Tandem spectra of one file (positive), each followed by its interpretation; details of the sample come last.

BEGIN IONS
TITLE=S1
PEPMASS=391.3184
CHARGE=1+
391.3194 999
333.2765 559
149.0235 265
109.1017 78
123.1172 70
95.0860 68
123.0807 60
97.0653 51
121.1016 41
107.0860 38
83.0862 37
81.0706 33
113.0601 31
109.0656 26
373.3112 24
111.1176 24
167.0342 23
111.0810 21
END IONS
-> Low-mass fragments fit 113.0601 C6H9O2+, 109.1017 C8H13+, 107.0860 C8H11+, 97.0653 C6H9O+, 95.0860 C7H11+, 83.0862 C6H11+, 81.0706 C6H9+. Formula candidates: C23H44NaO3+ (score 0.18, explains 93%). Elutes at 7.2 min.

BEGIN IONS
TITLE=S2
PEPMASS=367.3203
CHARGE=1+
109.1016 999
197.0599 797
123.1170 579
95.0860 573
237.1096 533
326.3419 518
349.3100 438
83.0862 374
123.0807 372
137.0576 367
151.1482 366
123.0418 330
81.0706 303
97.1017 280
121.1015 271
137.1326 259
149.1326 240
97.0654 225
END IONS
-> Neutral losses: H2O to 349.3100. Likely formula C23H42O3 ([M+H]+, ion C23H43O3+). (p = 0.83). Elutes at 7.4 min.

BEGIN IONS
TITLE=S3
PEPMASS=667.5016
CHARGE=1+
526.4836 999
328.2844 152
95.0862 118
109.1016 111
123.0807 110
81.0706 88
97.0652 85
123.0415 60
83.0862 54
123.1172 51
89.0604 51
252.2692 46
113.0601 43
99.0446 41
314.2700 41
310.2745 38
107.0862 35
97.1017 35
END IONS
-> Neutral losses: C2H8NO4P to 526.4836. A weak lead: PE 29:0, C34H68NO8P, [M+NH4]+. (p = 0.58). Elutes at 7.4 min.

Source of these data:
Instrument: Q Exactive
Study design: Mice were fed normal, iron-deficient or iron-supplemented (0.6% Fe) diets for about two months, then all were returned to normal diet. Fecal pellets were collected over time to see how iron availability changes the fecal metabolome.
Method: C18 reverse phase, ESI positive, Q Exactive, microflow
Run type: blank
Project: 09182020 Mouse diet study microflow
Accession: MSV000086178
